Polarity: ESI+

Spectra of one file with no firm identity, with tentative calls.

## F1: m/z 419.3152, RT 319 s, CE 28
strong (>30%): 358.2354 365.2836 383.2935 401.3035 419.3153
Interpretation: Ion C26H43O4+, likely [M+H]+ of C26H42O4; structure open. (p = 0.89).
Structure candidates, most likely first: CCC1C(=O)C2C3CCC(C(C)CCC(=O)O)C3(C)CCC2C2(C)CCC(O)CC12 as [M+H]+, p=0.35; CCC1C(O)C2C3CCC(C(C)CCC(=O)O)C3(C)CC(O)C2C2(C)CCC(O)CC12 as [M+H-H2O]+, p=0.20; CC=C1C(O)C2C(CCC3(C)C(C(C)CCC(=O)O)CCC23)C2(C)CCC(O)CC12 as [M+H]+, p=0.05; CC(=O)C1CC(O)CC2CCC3C4CCC(C(C)CCC(=O)O)C4(C)CCC3C21C as [M+H]+, p=0.04; something else, p=0.36
Peak assignments: 365.2836 C26H37O+ (3 H2O lost); 383.2935 C26H39O2+ (2 H2O lost); 419.3153 precursor

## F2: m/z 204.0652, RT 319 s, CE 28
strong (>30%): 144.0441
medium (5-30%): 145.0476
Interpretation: Ion formula C11H10NO3+; adduct and structure open. (p = 0.99).
Peak assignments: 144.0441 C9H6NO+ (C2H4O2 lost)

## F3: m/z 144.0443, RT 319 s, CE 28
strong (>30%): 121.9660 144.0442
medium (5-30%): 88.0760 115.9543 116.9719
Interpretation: Ion formula C9H6NO+; adduct and structure open. May be an in-source fragment.

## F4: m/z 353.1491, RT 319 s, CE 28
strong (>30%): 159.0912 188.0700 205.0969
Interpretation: Ion formula C20H21N2O4+; adduct and structure open. (p = 0.97).
Peak assignments: 159.0912 C10H11N2+; 188.0700 C11H10NO2+; 205.0969 C11H13N2O2+

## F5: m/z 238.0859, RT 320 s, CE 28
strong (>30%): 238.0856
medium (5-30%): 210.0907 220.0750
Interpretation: Ion C15H12NO2+, likely [M+H]+ of C15H11NO2; structure open. (p = 0.94).
Structure candidates for C15H11NO2 [M+H]+, most likely first: 3-[(2-hydroxyphenyl)methylidene]-1H-indol-2-one, O=C1Nc2ccccc2C1=Cc1ccccc1O, p=0.10; 3-[(4-hydroxyphenyl)methylidene]-1H-indol-2-one, O=C1Nc2ccccc2C1=Cc1ccc(O)cc1, p=0.07; 2-[(2-hydroxyphenyl)methylidene]-1H-indol-3-one, O=C1C(=Cc2ccccc2O)Nc2ccccc21, p=0.04; something else, p=0.79
Peak assignments: 210.0907 C14H12NO+ (CO lost); 220.0750 C15H10NO+ (H2O lost); 238.0856 precursor

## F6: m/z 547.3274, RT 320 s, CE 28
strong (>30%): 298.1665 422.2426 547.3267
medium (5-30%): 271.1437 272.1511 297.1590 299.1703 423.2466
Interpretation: Formula candidates: C32H43N4O4+ 0.17.

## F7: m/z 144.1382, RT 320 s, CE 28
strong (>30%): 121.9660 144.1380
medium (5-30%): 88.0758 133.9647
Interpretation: Ion C8H18NO+, likely [M+H]+ of C8H17NO; structure open.

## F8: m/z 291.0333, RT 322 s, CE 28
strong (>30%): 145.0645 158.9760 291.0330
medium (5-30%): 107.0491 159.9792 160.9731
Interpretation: Best ion formula, uncertain: C16H13Cl2O+. (p = 0.89).
Peak assignments: 107.0491 C7H7O+; 145.0645 C10H9O+; 158.9760 C7H5Cl2+; 291.0330 precursor

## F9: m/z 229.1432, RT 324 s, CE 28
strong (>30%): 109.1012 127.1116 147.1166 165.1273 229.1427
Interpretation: Ion C12H21O4+, likely [M+H]+ of C12H20O4; structure open. (p = 0.74).
Peak assignments: 109.1012 C8H13+; 127.1116 C8H15O+; 147.1166 C11H15+ (CH6O4 lost); 165.1273 C11H17O+ (CH2O2 + H2O lost); 229.1427 precursor

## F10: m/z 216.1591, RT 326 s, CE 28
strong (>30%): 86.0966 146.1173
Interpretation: Ion C11H22NO3+, likely [M+H]+ of C11H21NO3; structure open. (p = 0.99).
Peak assignments: 86.0966 C5H12N+; 146.1173 C7H16NO2+ (C4H6O lost)

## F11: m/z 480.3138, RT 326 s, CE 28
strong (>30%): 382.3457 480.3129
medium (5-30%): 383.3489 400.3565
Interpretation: Ion C27H46NO4S+, likely [M+H]+ of C27H45NO4S; structure open. (p = 0.79).
Peak assignments: 382.3457 C27H44N+ (H2O4S lost); 400.3565 C27H46NO+ (SO3 lost); 480.3129 precursor

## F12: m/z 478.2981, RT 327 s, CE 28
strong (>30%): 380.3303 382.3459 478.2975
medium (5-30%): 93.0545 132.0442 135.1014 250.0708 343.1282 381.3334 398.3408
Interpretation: Precursor loses SO3 to 398.3408. Formula candidates: C27H44NO4S+ 0.73. The first would be C27H43NO4S as [M+H]+. Under C27H44NO4S+: peaks explained: 398.3408 C27H44NO+, 382.3459 C27H44N+, 380.3303 C27H42N+, 135.1014 C6H15O3+, 132.0442 C8H6NO+, 93.0545 C3H9O3+.

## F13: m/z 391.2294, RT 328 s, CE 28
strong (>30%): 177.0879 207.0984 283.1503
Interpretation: Hexa(methoxymethyl)melamine, COCN(COC)c1nc(N(COC)COC)nc(N(COC)COC)n1; C15H30N6O6, [M+H]+. No standard was run. Likely class: Organonitrogen compounds. (p = 0.93).
Structure candidates for C15H30N6O6 [M+H]+, most likely first: Hexa(methoxymethyl)melamine, COCN(COC)c1nc(N(COC)COC)nc(N(COC)COC)n1, p=0.93; something else, p=0.07
Peak assignments: 177.0879 C7H9N6+; 207.0984 C8H11N6O+

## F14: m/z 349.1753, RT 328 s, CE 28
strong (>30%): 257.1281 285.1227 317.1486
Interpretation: Ion C18H25N2O5+, likely [M+H]+ of C18H24N2O5; structure open. (p = 0.87).
Peak assignments: 257.1281 C15H17N2O2+ (C3H8O3 lost); 285.1227 C16H17N2O3+ (C2H8O2 lost); 317.1486 C17H21N2O4+ (CH4O lost)

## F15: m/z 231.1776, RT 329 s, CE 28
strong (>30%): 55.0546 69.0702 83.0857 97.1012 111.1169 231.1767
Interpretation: Best ion formula, uncertain: C13H27OS+. (p = 0.59).
Peak assignments: 55.0546 C4H7+; 69.0702 C5H9+; 83.0857 C6H11+; 97.1012 C7H13+; 111.1169 C8H15+; 231.1767 precursor

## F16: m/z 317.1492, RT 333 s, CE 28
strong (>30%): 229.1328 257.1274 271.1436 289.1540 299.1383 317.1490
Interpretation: Ion C17H21N2O4+, likely [M+H]+ of C17H20N2O4; structure open. (p = 0.85).
Structure candidates for C17H20N2O4 [M+H]+, most likely first: CCC1=C(C)C(=O)NC1=Cc1[nH]c(C=O)c(CCC(=O)O)c1C (in silico), p=0.11; CCC1=C(C)C(=Cc2[nH]c(C=O)c(CCC(=O)O)c2C)NC1=O (in silico), p=0.05; something else, p=0.84
Peak assignments: 229.1328 C14H17N2O+ (C3H4O3 lost); 257.1274 C15H17N2O2+ (C2H4O2 lost); 271.1436 C16H19N2O2+ (CH2O2 lost); 289.1540 C16H21N2O3+ (CO lost); 299.1383 C17H19N2O3+ (H2O lost); 317.1490 precursor

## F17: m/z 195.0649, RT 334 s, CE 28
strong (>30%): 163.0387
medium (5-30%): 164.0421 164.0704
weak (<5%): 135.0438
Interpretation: Best ion formula, uncertain: C10H11O4+. This spectrum alone may not be enough to confirm it. (p = 0.80).
Structure candidates for C10H10O4 [M+H]+, most likely first: Dimethyl phthalate, COC(=O)c1ccccc1C(=O)OC, p=0.28; something else, p=0.72
Peak assignments: 163.0387 C9H7O3+ (CH4O lost)

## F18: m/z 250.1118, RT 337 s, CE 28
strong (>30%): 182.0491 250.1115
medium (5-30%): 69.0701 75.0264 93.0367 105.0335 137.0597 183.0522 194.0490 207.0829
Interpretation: Tentatively N-(3-methylbut-2-enyl)-2-methylsulfanyl-7H-purin-6-amine, CSc1nc(NCC=C(C)C)c2[nH]cnc2n1 (C11H15N5S, [M+H]+). (p = 0.59).
Structure candidates for C11H15N5S [M+H]+, most likely first: N-(3-methylbut-2-enyl)-2-methylsulfanyl-7H-purin-6-amine, CSc1nc(NCC=C(C)C)c2[nH]cnc2n1, p=0.59; something else, p=0.41
Peak assignments: 69.0701 C5H9+; 75.0264 C3H7S+; 182.0491 C6H8N5S+ (C5H8 lost); 194.0490 C7H8N5S+ (C4H8 lost); 250.1115 precursor

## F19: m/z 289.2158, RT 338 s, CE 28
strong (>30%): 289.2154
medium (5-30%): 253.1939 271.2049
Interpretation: [M+H]+ of C19H28O2; a weak lead is Dehydroepiandrosterone, CC12CCC3C(CC=C4CC(O)CCC43C)C1CCC2=O or something close to it. Likely class: Steroids and steroid derivatives. (p = 0.66).
Structure candidates for C19H28O2 [M+H]+, most likely first: Dehydroepiandrosterone, CC12CCC3C(CC=C4CC(O)CCC43C)C1CCC2=O, p=0.42; CC12CCC3C(CCC4=CCC(O)CC43C)C1CCC2=O, p=0.08; CC1(O)CCC2C(=CCC3C2CCC2(C)C(=O)CCC32)C1, p=0.07; something else, p=0.43
Peak assignments: 271.2049 C19H27O+ (H2O lost); 289.2154 precursor

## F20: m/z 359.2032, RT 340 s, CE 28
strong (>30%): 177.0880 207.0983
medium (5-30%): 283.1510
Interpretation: Ion formula C14H27N6O5+; adduct and structure open. Likely class: Organonitrogen compounds. (p = 0.97).
Structure candidates for C14H28N6O6 [M+H-H2O]+, most likely first: COCN(CO)c1nc(N(COC)COC)nc(N(COC)COC)n1, p=0.30; something else, p=0.70
Peak assignments: 177.0880 C7H9N6+; 207.0983 C7H15N2O5+; 283.1510 C11H19N6O3+ (C3H8O2 lost)

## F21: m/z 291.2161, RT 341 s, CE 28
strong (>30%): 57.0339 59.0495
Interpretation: Ion C15H31O5+, likely [M+H]+ of C15H30O5; structure open. (p = 0.90).
Structure candidates, most likely first: C=CCOCC(C)OCC(C)OCC(C)OCC(C)O as [M+H]+, p=0.34; 2-[2-[2-(2-prop-2-enoxypropoxy)propoxy]propoxy]propan-1-ol, C=CCOC(C)COC(C)COC(C)COC(C)CO as [M+H]+, p=0.12; PPG (5), CC(O)COC(C)COC(C)COC(C)COC(C)CO as [M+H-H2O]+, p=0.07; something else, p=0.47
Peak assignments: 57.0339 C3H5O+; 59.0495 C3H7O+

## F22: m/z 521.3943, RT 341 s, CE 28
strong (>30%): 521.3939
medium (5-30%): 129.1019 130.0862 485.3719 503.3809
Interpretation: Ion formula C30H53N2O5+; adduct and structure open.

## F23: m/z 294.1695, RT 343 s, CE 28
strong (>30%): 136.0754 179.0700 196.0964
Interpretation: Ion formula C16H24NO4+; adduct and structure open. (p = 1.00).
Peak assignments: 136.0754 C8H10NO+; 179.0700 C10H11O3+; 196.0964 C10H14NO3+ (C6H10O lost)

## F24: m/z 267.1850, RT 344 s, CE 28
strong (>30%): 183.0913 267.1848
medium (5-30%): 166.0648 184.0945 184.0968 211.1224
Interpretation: Ion C18H23N2+, likely [M+H]+ of C18H22N2; structure open. (p = 0.90).
Peak assignments: 166.0648 C12H8N+; 183.0913 C12H11N2+ (C6H12 lost); 211.1224 C14H15N2+ (C4H8 lost); 267.1848 precursor

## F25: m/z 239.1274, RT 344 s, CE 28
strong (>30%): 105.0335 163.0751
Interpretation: Ion C13H19O4+, likely [M+H]+ of C13H18O4; structure open. (p = 0.87).
Structure candidates for C13H18O4 [M+H]+, most likely first: 3-(3-hydroxypropoxy)propyl benzoate, O=C(OCCCOCCCO)c1ccccc1, p=0.17; 1-(2-hydroxypropoxy)propan-2-yl benzoate, CC(O)COCC(C)OC(=O)c1ccccc1, p=0.09; 1-(1-hydroxypropan-2-yloxy)propan-2-yl benzoate, CC(CO)OCC(C)OC(=O)c1ccccc1, p=0.07; 2-(2-hydroxypropoxy)propyl benzoate, CC(O)COC(C)COC(=O)c1ccccc1, p=0.06; something else, p=0.61
Peak assignments: 105.0335 C7H5O+; 163.0751 C10H11O2+ (C3H8O2 lost)
